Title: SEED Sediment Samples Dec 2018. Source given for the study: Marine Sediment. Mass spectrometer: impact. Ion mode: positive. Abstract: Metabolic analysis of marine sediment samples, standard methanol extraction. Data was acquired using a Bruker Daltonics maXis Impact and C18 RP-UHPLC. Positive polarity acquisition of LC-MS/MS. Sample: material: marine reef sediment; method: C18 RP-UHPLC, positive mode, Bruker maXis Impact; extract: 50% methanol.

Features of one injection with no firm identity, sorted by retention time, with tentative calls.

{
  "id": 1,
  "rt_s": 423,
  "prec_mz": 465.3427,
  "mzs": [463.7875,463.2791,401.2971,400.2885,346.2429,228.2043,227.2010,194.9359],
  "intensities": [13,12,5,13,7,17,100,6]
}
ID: Tentative formulas, best first: C24H49O8+ (score 0.17, explains 31%). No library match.

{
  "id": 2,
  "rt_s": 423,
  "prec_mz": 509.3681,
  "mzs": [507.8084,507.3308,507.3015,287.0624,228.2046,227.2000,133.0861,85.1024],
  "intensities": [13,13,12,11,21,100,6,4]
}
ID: Likely formula C26H52O9 ([M+H]+, ion C26H53O9+). (p = 0.71).
Assigned peaks: 133.0861 C6H13O3+; 227.2000 C14H27O2+
Chance of each structure for C26H52O9 [M+H]+: 46% CCCCCCCCCCCC(=O)OCCOCCOCCOCCOCCOCCOCCO; 54% something else

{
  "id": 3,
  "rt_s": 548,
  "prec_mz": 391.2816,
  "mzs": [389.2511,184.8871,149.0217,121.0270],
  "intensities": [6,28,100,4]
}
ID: Ion formula probably C22H40NaO4+. (p = 0.71).
Assigned peaks: 149.0217 C6H6NaO3+

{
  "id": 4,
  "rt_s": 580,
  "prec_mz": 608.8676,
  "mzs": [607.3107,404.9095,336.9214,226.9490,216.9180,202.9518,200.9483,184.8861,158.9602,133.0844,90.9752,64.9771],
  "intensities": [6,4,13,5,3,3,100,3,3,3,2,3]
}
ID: Likely inorganic or metal-containing ion. (p = 0.80)

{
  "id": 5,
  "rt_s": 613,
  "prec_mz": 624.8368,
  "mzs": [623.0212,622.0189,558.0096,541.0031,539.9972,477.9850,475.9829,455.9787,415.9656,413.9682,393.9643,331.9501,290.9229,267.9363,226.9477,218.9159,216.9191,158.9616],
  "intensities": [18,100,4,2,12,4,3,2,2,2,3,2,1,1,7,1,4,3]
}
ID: Likely inorganic or metal-containing ion. This scan alone may not settle the call. (p = 0.78)

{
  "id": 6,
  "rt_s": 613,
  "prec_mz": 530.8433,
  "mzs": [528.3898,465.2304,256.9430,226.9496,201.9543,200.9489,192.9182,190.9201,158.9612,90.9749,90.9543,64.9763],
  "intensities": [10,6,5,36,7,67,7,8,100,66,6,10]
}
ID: Likely salt cluster ion: C5H9O12Cl2Na7K+. (p = 0.85)

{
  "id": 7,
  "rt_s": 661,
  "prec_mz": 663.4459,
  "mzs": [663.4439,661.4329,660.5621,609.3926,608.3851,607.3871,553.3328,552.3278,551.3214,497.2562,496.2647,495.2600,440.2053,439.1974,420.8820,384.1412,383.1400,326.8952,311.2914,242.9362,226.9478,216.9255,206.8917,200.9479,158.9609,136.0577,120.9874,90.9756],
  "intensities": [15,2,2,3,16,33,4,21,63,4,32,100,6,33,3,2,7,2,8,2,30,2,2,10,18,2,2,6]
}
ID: Tentative formulas, best first: C38H63O9+ (score 0.37, explains 47%). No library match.
